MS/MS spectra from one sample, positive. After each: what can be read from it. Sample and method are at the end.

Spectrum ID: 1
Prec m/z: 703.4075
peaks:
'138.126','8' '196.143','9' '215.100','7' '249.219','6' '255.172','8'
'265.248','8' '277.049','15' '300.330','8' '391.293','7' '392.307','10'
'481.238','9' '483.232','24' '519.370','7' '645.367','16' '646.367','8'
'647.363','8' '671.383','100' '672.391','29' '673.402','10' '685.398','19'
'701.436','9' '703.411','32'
Candidate ion formulas, none certain: C43H56N2NaO5+ (88% of fragment height). Neutral losses: H2O to 685.398, CH4O to 671.383. tR 9.4 min.

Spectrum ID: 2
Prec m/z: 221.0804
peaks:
'106.073','3' '123.088','3' '131.087','6' '135.081','5'[C9H11O+] '135.124','2'
'139.034','2' '149.022','5' '150.063','4' '151.040','3' '157.106','3'
'160.080','4' '161.058','4' '173.097','4' '175.056','3' '177.057','6'
'178.062','65'[C10H10O3+•] '179.065','10' '180.065','4' '206.058','28'[C11H10O4+•] '207.032','3'
'207.057','3' '221.082','100'[C12H13O4+ precursor]
Likely formula C12H12O4 ([M+H]+, ion C12H13O4+). tR 5.1 min.

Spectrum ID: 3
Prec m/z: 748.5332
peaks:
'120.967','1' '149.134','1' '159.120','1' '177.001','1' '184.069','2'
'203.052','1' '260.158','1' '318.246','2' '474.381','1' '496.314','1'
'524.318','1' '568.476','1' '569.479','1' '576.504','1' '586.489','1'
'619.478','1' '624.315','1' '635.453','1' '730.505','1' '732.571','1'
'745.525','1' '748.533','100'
Composition C41H75NNaO9+; not identified further. Another ion of the same compound would help confirm this. tR 8.6 min.

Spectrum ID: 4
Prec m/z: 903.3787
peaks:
'104.107','8'[C5H14NO+] '195.115','6' '199.041','6' '241.074','8'[C15H10N2Na+] '281.136','8'
'289.147','7' '310.107','6' '310.190','7' '325.041','6' '385.067','6'
'385.152','8' '393.027','6' '433.186','6' '449.170','6' '463.118','7'
'463.182','100' '464.186','26' '465.183','7' '529.069','7' '538.991','7'
'864.548','11' '887.526','7'
Best ion formula, uncertain: C50H48N12NaO4+. tR 3.7 min.

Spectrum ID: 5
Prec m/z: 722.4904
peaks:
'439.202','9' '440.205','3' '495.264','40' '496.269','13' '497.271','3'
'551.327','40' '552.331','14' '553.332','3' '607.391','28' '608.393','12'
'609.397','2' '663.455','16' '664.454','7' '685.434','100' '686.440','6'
No annotation. tR 10.2 min.

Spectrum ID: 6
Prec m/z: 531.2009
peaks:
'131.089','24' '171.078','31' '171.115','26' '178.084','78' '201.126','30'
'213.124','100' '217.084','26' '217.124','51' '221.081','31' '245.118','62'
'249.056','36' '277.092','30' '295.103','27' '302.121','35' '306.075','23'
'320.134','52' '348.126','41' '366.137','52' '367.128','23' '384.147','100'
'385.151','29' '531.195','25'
Not annotated. tR 3.1 min.

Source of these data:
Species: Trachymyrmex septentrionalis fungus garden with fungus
Mass spectrometer: maXis
Study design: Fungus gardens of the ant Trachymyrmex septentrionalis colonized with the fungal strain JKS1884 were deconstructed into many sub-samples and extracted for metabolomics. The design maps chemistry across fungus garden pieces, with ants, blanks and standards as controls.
Sample: extract: dichloromethane-methanol 2:1; method: C18 reverse phase, ESI positive, maXis Q-TOF; strain: JKS1884; material: fungus garden
Title: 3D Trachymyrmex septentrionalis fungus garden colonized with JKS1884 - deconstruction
